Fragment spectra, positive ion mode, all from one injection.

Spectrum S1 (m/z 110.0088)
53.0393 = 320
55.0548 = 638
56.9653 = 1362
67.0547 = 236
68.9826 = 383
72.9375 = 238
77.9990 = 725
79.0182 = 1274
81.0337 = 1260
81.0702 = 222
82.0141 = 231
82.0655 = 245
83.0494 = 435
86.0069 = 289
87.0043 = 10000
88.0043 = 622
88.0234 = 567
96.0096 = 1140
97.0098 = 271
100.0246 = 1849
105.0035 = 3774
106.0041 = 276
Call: Likely magnesium adduct ion: MgC3H4NO2+. Retention time: 0.6 min.

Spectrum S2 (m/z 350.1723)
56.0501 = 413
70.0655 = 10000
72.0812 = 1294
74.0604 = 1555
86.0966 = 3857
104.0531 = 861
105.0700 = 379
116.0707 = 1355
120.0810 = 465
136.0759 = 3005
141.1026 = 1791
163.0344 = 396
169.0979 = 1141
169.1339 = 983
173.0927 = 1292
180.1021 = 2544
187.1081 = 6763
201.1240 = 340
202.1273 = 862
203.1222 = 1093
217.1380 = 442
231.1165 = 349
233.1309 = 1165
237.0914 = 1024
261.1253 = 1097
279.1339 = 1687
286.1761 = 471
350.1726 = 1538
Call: Small ions: 116.0707 C5H10NO2+, 86.0966 C5H12N+, 74.0604 C3H8NO+, 72.0812 C4H10N+, 70.0655 C4H8N+. Possible markers: 86.0966 (leucine or isoleucine immonium), 70.0655 (proline immonium). No confident formula. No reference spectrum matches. Retention time: 0.6 min.

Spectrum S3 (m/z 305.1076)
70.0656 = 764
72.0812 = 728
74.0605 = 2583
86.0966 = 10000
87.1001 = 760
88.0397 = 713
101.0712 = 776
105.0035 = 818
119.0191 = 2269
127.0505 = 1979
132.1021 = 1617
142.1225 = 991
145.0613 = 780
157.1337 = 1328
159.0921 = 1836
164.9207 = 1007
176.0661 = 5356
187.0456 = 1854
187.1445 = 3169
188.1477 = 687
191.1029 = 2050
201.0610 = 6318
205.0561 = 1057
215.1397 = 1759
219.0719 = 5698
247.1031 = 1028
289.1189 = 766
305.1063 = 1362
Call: Losses from the precursor: C5H7NO3 to 176.0661. Small ions: 101.0712 C4H9N2O+, 88.0397 C3H6NO2+, 86.0966 C5H12N+, 74.0605 C3H8NO+, 72.0812 C4H10N+, 70.0656 C4H8N+. Possible markers: 86.0966 (leucine or isoleucine immonium). Candidate ion formulas, none certain: C12H22N2O3PS+ 0.09. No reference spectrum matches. Retention time: 0.6 min.

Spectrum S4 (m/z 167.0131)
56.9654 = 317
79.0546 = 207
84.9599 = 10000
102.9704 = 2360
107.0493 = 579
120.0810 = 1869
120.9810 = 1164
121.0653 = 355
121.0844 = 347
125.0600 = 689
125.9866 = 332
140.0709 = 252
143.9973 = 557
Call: Likely calcium adduct ion: CaC5H7N2O2+. Retention time: 0.6 min.

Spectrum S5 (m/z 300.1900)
70.0656 = 7310 "C4H8N+"
86.0966 = 2593 "C5H12N+"
116.0708 = 1379 "C5H10NO2+"
157.1340 = 220
183.1496 = 1376 "C10H19N2O+"
185.1293 = 207
187.1081 = 10000 "C8H15N2O3+"
188.1116 = 423
211.1446 = 1061 "C11H19N2O2+ (C3H7NO2 lost)"
215.1398 = 423 "C10H19N2O3+ (C4H7NO lost)"
300.1918 = 1168 "C14H26N3O4+ precursor"
Call: Ion C14H26N3O4+, likely [M+H]+ of C14H25N3O4; structure open. Likely class: Carboxylic acids and derivatives. Retention time: 0.7 min.
Possible structures for C14H25N3O4 [M+H]+ (probability): Ile-Pro-Ala, CCC(C)C(N)C(=O)N1CCCC1C(=O)NC(C)C(=O)O 0.16 | Leu-Pro-Ala, CC(C)CC(N)C(=O)N1CCCC1C(=O)NC(C)C(=O)O 0.11 | none of these 0.73

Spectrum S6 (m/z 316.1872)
70.0655 = 8169 "C4H8N+"
72.0812 = 680 "C4H10N+"
74.0606 = 384
75.0558 = 296
84.0809 = 236
86.0967 = 3643 "C5H12N+"
98.0604 = 383
101.0713 = 305
116.0708 = 3306 "C5H10NO2+"
128.0711 = 251
128.1075 = 233
173.1289 = 2030 "C8H17N2O2+"
183.1497 = 1065 "C10H19N2O+"
185.0926 = 449 "C8H13N2O3+"
186.0868 = 224
201.1239 = 587 "C9H17N2O3+"
203.1030 = 10000 "C8H15N2O4+"
204.1062 = 472
211.1449 = 1331 "C11H19N2O2+"
215.1400 = 269
217.0397 = 271
227.0709 = 243
245.0810 = 705
298.1747 = 326
316.1866 = 1385 "C14H26N3O5+ precursor"
Call: Ion C14H26N3O5+, likely [M+H]+ of C14H25N3O5; structure open. Retention time: 0.6 min.

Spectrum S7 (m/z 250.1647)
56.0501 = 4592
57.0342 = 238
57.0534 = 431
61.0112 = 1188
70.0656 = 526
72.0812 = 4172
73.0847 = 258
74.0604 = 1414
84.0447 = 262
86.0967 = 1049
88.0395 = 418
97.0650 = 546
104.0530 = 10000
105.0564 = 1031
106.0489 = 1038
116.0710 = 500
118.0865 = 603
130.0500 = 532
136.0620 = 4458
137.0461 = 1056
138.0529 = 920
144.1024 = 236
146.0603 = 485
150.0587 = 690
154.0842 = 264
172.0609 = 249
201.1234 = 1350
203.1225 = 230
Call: Ion formula probably C11H24NO5+. A better scan would help confirm this. Retention time: 0.6 min.

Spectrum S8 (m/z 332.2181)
69.0703 = 216
72.0812 = 2365 "C4H10N+"
84.0446 = 582 "C4H6NO+"
86.0966 = 10000 "C5H12N+"
87.1000 = 349
90.0551 = 743 "C3H8NO2+"
102.0551 = 518 "C4H8NO2+"
116.0708 = 404 "C5H10NO2+"
120.0658 = 218
130.0500 = 262
148.0609 = 212
162.0765 = 412 "C6H12NO4+"
185.1652 = 3887 "C10H21N2O+"
186.1686 = 210
197.1288 = 601 "C10H17N2O2+"
199.1808 = 446 "C11H23N2O+"
201.0874 = 870 "C8H13N2O4+"
201.1233 = 259
213.1602 = 1335 "C11H21N2O2+"
215.1396 = 1456 "C10H19N2O3+"
219.1344 = 284
243.1341 = 786 "C11H19N2O4+ (C4H11NO lost)"
Call: [M+H]+ of C15H29N3O5; a weak lead is Leu-Val-Thr, CC(C)CC(N)C(=O)NC(C(=O)NC(C(=O)O)C(C)O)C(C)C or something close to it. Likely class: Polypeptides. Retention time: 0.6 min.
Possible structures for C15H29N3O5 [M+H]+ (probability): Leu-Val-Thr, CC(C)CC(N)C(=O)NC(C(=O)NC(C(=O)O)C(C)O)C(C)C 0.09 | Val-Leu-Thr, CC(C)CC(NC(=O)C(N)C(C)C)C(=O)NC(C(=O)O)C(C)O 0.05 | Ile-Val-Thr, CCC(C)C(N)C(=O)NC(C(=O)NC(C(=O)O)C(C)O)C(C)C 0.04 | none of these 0.82

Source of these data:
Source given for the study: environmental samples
MS platform: Q Exactive
Study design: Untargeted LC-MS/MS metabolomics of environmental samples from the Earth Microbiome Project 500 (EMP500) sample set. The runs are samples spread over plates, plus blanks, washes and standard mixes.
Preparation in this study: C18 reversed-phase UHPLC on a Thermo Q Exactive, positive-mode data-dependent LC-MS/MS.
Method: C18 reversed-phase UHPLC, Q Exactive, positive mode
Dataset: EMP 500 Metabolomics
